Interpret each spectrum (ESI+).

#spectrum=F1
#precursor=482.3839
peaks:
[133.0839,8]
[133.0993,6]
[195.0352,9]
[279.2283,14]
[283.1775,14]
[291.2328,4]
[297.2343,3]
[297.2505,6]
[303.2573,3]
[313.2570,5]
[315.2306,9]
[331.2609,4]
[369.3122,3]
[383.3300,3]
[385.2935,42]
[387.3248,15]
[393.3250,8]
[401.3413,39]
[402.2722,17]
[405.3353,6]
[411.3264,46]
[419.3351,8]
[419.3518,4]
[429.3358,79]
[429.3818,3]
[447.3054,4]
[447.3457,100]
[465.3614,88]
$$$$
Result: C28H52NO5+; most likely C28H48O5 as [M+NH4]+. No structure assigned. Estimated probability 0.81. Elutes at 0.9 min.
Peak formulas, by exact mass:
  465.3614 C28H49O5+
  447.3457 C28H47O4+
  429.3358 C28H45O3+
  411.3264 C28H43O2+
  405.3353 C26H45O3+
  401.3413 C27H45O2+
  387.3248 C26H43O2+
  385.2935 C22H41O5+
  291.2328 C19H31O2+
  283.1775 C15H25NO4+•

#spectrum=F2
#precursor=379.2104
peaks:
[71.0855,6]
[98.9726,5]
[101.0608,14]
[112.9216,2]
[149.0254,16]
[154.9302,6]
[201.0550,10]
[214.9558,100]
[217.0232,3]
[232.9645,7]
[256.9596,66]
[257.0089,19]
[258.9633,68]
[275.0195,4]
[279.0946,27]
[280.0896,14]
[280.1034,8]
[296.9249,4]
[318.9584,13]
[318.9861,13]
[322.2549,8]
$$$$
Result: By mass alone: 101.0608 C5H9O2+, 71.0855 C5H11+. Elutes at 1.0 min.

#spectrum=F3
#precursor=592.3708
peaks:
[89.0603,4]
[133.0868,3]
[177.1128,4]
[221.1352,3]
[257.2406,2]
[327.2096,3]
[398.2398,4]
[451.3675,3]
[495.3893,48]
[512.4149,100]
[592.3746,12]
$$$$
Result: Ion formula probably C26H58NO11S+. Elutes at 1.0 min.

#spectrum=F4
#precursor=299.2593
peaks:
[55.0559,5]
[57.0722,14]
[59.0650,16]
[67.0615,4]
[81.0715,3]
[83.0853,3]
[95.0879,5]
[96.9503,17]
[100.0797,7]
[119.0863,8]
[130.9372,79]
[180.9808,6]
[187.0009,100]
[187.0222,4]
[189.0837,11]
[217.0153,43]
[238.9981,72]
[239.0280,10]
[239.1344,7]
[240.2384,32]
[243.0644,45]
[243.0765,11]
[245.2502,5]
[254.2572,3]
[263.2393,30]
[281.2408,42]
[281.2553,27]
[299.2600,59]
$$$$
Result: Ion formula probably C18H35O3+. Much of the strong signal is not assigned to this ion. Elutes at 1.0 min.

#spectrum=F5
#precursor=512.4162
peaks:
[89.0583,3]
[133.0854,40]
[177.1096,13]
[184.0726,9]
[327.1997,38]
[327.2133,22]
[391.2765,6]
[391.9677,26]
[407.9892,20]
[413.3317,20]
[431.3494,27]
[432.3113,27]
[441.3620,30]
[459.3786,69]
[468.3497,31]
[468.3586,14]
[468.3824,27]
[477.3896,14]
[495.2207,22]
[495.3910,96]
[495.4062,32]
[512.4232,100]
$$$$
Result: Mass differences fit NH3 to 495.3910. Elutes at 1.0 min.

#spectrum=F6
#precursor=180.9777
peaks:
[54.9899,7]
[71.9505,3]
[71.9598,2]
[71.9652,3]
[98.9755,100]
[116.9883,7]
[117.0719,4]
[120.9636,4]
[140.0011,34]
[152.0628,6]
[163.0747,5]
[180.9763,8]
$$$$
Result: Reads as inorganic or metal-containing ion. Estimated probability 0.80. Elutes at 1.0 min.

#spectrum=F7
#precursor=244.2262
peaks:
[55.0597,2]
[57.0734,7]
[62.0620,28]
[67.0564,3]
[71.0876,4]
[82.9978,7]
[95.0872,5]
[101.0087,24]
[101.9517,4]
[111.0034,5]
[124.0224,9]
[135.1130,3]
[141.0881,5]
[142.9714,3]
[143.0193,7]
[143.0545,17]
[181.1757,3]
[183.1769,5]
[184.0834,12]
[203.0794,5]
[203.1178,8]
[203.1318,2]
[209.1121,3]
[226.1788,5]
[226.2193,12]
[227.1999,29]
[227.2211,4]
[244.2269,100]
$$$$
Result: Composition C14H30NO2+; not identified further. Elutes at 1.0 min.

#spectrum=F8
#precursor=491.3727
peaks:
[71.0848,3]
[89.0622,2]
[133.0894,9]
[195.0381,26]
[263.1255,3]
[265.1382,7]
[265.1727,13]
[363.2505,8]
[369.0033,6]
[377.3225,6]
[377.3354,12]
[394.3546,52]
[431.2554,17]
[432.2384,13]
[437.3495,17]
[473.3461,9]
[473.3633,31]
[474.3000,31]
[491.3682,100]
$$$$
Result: Mass differences fit H2O to 473.3633. By mass alone: 71.0848 C5H11+. Elutes at 1.1 min.

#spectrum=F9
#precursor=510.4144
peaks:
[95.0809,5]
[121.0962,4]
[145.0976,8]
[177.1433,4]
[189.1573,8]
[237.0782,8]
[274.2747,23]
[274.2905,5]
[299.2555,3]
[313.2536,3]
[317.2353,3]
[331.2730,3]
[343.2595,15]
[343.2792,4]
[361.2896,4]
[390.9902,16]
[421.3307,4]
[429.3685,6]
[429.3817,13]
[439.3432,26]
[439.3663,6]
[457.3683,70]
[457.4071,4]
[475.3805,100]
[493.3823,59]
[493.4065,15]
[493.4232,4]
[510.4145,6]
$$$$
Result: Ion formula probably C30H56NO5+. Estimated probability 0.56. Elutes at 1.1 min.
Peak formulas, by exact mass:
  510.4145 precursor
  475.3805 C30H51O4+
  457.3683 C30H49O3+
  439.3432 C26H47O5+
  274.2747 C16H36NO2+

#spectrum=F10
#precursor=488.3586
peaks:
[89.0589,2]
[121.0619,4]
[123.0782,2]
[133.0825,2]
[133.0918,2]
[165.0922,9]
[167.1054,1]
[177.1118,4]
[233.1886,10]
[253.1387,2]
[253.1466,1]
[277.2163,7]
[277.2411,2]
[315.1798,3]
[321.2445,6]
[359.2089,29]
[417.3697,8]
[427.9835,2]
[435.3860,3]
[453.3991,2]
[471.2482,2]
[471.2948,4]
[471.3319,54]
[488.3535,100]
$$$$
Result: Mass differences fit NH3 to 471.3319. By mass alone: 165.0922 C10H13O2+. Elutes at 1.2 min.

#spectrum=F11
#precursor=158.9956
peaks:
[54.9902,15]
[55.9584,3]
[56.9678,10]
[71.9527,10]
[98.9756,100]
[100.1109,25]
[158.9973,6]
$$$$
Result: Reads as inorganic or metal-containing ion. Estimated probability 0.80. Elutes at 1.2 min.

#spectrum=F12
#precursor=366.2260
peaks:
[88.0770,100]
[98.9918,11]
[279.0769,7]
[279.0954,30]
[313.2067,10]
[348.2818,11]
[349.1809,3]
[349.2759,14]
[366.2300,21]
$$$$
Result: By mass alone: 88.0770 C4H10NO+. Ranked ion formulas (unconfirmed): C20H32NO5+ (29% of fragment height). Elutes at 1.2 min.

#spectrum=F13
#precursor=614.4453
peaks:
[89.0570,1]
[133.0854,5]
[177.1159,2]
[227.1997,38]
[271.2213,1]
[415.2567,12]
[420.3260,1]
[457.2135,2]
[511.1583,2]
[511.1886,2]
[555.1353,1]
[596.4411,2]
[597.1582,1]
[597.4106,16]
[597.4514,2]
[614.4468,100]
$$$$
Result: Likely CCCCCCCCCCCC(=O)OCCOCCOCCOCCOCCOCCOCCOCCOCCO or a close isomer (C30H60O11, [M+NH4]+). Estimated probability 0.74. Elutes at 1.3 min.
Peak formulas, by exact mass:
  614.4468 precursor
  596.4411 C30H62NO10+
  415.2567 C18H39O10+
  227.1997 C14H27O2+
  133.0854 C6H13O3+
Structure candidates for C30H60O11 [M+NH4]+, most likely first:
  CCCCCCCCCCCC(=O)OCCOCCOCCOCCOCCOCCOCCOCCOCCO (74%)
  none of these (26%)

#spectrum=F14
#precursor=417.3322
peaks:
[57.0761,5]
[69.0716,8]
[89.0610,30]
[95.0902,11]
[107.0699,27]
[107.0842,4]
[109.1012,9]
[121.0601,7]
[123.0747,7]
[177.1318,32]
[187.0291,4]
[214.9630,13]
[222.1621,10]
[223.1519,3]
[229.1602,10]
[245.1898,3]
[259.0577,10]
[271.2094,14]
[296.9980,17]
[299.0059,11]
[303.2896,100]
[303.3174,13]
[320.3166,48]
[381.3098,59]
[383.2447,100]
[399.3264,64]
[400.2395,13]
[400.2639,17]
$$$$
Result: By mass alone: 109.1012 C8H13+, 107.0699 C4H11O3+, 89.0610 C4H9O2+. Commonly read as 89.0610 (polyethylene glycol unit), though other structures fit. Elutes at 1.3 min.

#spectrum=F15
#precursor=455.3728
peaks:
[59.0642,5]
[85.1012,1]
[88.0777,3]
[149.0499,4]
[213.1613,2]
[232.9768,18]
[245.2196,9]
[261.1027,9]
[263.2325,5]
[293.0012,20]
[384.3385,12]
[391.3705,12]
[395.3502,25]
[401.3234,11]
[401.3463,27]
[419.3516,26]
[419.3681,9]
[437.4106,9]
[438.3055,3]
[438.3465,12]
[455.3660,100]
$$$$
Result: Mass differences fit NH3 to 438.3465, 2 H2O to 419.3516. Elutes at 1.3 min.

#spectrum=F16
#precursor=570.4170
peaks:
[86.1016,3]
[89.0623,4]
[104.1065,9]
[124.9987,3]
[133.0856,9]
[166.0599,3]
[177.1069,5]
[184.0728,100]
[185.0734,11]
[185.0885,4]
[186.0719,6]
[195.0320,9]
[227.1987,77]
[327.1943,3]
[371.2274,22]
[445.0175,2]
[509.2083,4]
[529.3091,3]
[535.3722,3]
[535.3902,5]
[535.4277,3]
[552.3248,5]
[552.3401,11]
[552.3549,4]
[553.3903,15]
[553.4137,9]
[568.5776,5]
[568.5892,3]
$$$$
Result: Mass differences fit NH3 to 553.3903. By mass alone: 104.1065 C5H14NO+. Elutes at 1.3 min.

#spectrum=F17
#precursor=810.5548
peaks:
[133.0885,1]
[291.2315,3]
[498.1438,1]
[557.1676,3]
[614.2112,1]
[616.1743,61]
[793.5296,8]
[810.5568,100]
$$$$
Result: C41H80NO14+; most likely C41H76O14 as [M+NH4]+. No structure assigned. Elutes at 1.3 min.

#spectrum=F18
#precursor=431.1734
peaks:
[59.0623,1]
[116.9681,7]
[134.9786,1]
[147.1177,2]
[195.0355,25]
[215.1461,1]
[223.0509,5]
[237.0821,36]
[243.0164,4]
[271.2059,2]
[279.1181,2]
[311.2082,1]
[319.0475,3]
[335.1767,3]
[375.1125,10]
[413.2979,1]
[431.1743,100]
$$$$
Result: Mass differences fit C4H8 to 375.1125. By mass alone: 147.1177 C11H15+. Elutes at 1.5 min.

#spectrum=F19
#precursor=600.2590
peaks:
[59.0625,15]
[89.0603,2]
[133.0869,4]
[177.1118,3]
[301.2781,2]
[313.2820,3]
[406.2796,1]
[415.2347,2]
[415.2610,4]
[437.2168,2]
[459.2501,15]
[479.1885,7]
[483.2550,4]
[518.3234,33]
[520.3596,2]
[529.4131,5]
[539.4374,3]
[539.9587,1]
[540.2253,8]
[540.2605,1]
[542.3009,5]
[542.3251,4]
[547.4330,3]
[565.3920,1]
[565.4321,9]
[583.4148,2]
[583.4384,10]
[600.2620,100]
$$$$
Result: By mass alone: 133.0869 C6H13O3+, 89.0603 C4H9O2+. Elutes at 1.5 min.

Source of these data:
Sample origin: Homo sapiens
Material: blood plasma
Method: QTOF positive mode
Clinical group: treatment-resistant depression
Time: about 3 weeks, before tenth ECT
Treatment: electroconvulsive therapy
Dataset: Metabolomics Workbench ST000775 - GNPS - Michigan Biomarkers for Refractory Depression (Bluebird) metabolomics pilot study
